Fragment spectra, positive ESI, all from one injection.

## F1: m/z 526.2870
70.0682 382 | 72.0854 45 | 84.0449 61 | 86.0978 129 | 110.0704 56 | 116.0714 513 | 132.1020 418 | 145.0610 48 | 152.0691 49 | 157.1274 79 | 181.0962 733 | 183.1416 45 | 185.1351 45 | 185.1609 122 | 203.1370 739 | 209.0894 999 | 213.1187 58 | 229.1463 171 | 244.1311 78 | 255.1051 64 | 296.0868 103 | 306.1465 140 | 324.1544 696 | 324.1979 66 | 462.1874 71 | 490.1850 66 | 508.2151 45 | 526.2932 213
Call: Low-mass fragments fit 116.0714 C5H10NO2+, 84.0449 C4H6NO+. No confident formula. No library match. RT = 146 s

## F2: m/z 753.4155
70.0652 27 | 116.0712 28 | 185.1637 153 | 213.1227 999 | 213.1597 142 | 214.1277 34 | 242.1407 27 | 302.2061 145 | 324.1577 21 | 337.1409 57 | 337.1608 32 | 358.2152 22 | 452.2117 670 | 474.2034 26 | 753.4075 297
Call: No confident formula. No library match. RT = 146 s

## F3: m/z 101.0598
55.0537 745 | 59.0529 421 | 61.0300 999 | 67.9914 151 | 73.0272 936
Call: Losses from the precursor: CH2O2 to 55.0537. Low-mass fragments fit 73.0272 C3H5O2+, 55.0537 C4H7+. No confident formula. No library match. RT = 146 s

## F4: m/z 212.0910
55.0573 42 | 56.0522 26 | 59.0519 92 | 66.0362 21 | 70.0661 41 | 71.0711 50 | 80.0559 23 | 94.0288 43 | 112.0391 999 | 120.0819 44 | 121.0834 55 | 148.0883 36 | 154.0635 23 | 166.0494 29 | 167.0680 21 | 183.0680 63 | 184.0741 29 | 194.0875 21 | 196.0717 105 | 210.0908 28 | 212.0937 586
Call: Ion C10H14NO4+, likely [M+H]+ of C10H13NO4; structure open. RT = 146 s.
Assigned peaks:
  120.0819: C8H10N+ loss of C2H4O4
  112.0391: C5H6NO2+
  94.0288: C5H4NO+
  70.0661: C4H8N+

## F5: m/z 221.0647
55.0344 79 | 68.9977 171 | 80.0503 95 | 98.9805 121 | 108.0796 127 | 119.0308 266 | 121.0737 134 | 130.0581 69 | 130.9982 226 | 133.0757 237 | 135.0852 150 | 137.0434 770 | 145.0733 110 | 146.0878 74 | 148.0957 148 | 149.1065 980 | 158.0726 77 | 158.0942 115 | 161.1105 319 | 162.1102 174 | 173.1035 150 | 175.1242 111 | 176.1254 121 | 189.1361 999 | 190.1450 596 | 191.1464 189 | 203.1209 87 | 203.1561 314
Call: No confident formula. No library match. RT = 148 s

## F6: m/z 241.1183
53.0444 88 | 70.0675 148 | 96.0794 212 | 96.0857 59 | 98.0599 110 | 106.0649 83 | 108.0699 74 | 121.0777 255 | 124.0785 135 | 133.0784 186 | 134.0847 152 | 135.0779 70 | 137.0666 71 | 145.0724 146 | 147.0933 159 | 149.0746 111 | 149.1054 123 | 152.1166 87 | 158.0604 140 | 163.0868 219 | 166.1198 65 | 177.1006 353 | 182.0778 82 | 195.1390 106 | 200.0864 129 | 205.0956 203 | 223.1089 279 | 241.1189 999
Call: Tentative composition C11H17N2O4+. RT = 148 s

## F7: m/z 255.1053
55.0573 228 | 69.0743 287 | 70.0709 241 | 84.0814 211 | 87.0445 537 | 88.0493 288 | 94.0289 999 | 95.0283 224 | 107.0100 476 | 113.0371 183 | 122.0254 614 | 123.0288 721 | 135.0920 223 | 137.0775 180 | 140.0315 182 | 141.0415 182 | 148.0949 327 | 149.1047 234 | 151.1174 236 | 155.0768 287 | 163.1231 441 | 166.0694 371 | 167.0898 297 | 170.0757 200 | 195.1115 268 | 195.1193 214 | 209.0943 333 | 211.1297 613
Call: Tentative composition C12H16NO5+. What was isolated is the M+1 isotope of that ion. RT = 148 s

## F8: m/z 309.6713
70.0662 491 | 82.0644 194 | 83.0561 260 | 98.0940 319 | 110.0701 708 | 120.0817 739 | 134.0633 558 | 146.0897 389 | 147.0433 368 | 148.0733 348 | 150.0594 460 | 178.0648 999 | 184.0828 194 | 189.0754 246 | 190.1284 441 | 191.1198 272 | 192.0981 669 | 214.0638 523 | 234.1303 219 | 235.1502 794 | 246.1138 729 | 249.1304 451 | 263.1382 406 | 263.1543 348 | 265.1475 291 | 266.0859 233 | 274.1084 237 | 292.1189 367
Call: Low-mass fragments fit 70.0662 C4H8N+. No confident formula. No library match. RT = 149 s

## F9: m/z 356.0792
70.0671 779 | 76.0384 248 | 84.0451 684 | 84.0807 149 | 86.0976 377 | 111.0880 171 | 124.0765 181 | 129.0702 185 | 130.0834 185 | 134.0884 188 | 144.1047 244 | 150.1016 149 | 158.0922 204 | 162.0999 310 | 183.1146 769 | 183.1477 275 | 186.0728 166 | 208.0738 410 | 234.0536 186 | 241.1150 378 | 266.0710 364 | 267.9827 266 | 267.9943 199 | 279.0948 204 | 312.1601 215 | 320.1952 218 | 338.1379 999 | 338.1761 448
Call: Low-mass fragments fit 129.0702 C10H9+, 124.0765 C7H10NO+, 86.0976 C5H12N+, 84.0807 C5H10N+, 84.0451 C4H6NO+, 76.0384 C2H6NO2+. No confident formula. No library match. RT = 149 s

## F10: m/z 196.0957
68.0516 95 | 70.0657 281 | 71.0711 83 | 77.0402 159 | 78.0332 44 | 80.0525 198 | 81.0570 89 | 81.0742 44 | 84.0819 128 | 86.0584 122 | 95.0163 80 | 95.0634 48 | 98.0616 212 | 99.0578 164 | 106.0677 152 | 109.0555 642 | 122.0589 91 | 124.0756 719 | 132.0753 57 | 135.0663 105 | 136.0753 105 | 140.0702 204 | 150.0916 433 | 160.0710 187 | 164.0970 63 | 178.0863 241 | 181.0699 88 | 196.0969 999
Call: Ion C10H14NO3+, likely [M+H]+ of C10H13NO3; structure open. RT = 149 s.
Assigned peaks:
  196.0969: precursor
  178.0863: C10H12NO2+ loss of H2O
  150.0916: C9H12NO+ loss of CH2O2
  140.0702: C7H10NO2+ loss of C3H4O
  136.0753: C8H10NO+ loss of C2H4O2
  124.0756: C7H10NO+ loss of C3H4O2
  122.0589: C7H8NO+ loss of C3H6O2
  84.0819: C5H10N+
  78.0332: C5H4N+
  70.0657: C4H8N+

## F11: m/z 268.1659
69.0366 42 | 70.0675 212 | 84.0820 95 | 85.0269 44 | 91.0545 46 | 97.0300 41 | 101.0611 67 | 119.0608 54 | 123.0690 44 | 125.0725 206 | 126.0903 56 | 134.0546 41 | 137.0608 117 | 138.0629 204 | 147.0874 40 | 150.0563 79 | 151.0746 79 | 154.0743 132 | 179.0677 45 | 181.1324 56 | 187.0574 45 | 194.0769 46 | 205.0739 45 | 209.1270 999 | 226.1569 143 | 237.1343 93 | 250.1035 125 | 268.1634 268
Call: Losses from the precursor: C2H2O to 226.1569. Candidate ion formulas, none certain: C13H22N3O3+, score 0.58. Top candidate: [M+H]+ of C13H21N3O3. Assuming C13H22N3O3+: fragments: 209.1270 C11H17N2O2+, 181.1324 C10H17N2O+, 151.0746 C9H11O2+, 150.0563 C8H8NO2+, 137.0608 C8H9O2+, 126.0903 C7H12NO+, 119.0608 C7H7N2+, 91.0545 C7H7+, 84.0820 C5H10N+. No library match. RT = 153 s

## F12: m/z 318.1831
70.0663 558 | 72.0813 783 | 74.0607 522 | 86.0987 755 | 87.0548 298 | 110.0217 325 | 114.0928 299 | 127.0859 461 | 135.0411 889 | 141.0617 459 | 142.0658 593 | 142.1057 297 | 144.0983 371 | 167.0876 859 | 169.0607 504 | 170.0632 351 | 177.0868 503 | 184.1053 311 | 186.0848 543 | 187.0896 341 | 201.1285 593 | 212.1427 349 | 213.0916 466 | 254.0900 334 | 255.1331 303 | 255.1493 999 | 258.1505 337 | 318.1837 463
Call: Tentative composition C13H25N4O5+. What was isolated is the M+1 isotope of that ion. RT = 153 s

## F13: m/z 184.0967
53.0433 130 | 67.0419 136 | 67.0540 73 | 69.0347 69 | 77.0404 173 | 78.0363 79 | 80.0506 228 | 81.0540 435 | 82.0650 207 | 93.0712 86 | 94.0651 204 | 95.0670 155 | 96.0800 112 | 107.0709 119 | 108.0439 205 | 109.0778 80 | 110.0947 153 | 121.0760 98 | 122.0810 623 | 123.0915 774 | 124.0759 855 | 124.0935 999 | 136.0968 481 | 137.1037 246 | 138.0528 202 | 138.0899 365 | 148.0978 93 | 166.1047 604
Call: Tentative composition C9H14NO3+. The call may need more than this one scan. RT = 153 s

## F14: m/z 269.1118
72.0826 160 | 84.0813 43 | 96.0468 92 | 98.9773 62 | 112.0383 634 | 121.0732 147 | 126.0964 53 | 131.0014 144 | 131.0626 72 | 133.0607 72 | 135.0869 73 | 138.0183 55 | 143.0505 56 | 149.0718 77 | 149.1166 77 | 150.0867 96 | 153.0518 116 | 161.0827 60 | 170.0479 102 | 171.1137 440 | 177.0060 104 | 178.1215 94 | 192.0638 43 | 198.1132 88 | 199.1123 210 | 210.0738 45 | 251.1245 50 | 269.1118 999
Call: Tentative composition C10H18N2NaO5+. This ion alone may not settle the call. RT = 156 s.
Assigned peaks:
  269.1118: precursor
  210.0738: C8H13NNaO4+ loss of C2H5NO
  198.1132: C10H16NO3+ loss of H2NNaO2
  192.0638: C8H11NNaO3+ loss of C2H7NO2
  178.1215: C9H17NNaO+ loss of CHNO4
  171.1137: C8H15N2O2+ loss of C2H3NaO3
  149.1166: C7H17O3+
  149.0718: C8H9N2O+
  143.0505: C10H7O+
  138.0183: C6H4NO3+
  133.0607: C4H9N2O3+
  121.0732: C5H10N2Na+
  84.0813: C5H10N+

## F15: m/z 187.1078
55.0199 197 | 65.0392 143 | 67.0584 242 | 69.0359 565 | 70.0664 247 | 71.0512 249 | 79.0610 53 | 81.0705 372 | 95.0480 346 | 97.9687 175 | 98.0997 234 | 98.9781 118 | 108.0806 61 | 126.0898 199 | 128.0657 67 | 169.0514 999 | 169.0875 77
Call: The ion is C8H15N2O3+. Possibly formed in the source. Much of the strong signal is not assigned to this ion. RT = 160 s

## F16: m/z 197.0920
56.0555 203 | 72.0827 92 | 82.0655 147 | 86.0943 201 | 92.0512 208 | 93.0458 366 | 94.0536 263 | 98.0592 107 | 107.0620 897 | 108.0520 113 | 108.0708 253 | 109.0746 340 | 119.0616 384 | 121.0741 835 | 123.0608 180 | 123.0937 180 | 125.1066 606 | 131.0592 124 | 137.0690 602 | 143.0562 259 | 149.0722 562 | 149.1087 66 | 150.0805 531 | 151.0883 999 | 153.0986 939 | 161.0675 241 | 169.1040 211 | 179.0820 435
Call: Tentative composition C9H13N2O3+. The call may need more than this one scan. RT = 160 s

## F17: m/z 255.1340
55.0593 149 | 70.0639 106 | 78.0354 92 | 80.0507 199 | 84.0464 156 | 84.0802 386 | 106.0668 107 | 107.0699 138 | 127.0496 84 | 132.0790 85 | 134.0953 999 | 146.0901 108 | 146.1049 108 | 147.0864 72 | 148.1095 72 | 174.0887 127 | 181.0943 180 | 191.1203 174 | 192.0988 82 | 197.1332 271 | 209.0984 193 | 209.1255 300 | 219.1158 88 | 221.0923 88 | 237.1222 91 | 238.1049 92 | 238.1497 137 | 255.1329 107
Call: Ion C12H19N2O4+, likely [M+H]+ of C12H18N2O4; structure open. RT = 160 s.
Assigned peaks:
  255.1329: precursor
  237.1222: C12H17N2O3+ loss of H2O
  221.0923: C11H13N2O3+ loss of CH6O
  134.0953: C9H12N+
  127.0496: C5H7N2O2+
  107.0699: C4H11O3+
  84.0802: C5H10N+
  80.0507: C5H6N+

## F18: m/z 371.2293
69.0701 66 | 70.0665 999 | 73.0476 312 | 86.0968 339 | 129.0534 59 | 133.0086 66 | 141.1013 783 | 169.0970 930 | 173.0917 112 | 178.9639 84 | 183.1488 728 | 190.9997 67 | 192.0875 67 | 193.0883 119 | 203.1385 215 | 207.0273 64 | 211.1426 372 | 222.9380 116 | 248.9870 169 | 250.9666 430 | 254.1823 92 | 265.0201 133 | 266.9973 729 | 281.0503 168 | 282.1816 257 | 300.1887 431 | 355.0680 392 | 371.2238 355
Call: Low-mass fragments fit 86.0968 C5H12N+, 69.0701 C5H9+. No confident formula. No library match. RT = 165 s

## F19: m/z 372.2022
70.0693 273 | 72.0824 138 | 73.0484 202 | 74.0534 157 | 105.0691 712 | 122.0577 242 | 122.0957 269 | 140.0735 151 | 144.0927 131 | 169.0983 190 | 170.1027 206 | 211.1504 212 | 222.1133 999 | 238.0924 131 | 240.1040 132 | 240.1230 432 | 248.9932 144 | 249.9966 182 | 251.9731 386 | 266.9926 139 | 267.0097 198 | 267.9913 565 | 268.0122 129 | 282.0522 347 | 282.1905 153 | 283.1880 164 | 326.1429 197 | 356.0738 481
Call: Low-mass fragments fit 170.1027 C6H12N5O+. No confident formula. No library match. RT = 167 s

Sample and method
Source given for the study: vinegar
MS platform: Agilent 5977B,  TripleTOF5600
Material: commercial vinegar
Project: Comprehensive Metabolomic Comparison of Five Cereal Vinegars Using Non-Targeted and Chemical Isotope Labeling LC-MS Analysis
Repository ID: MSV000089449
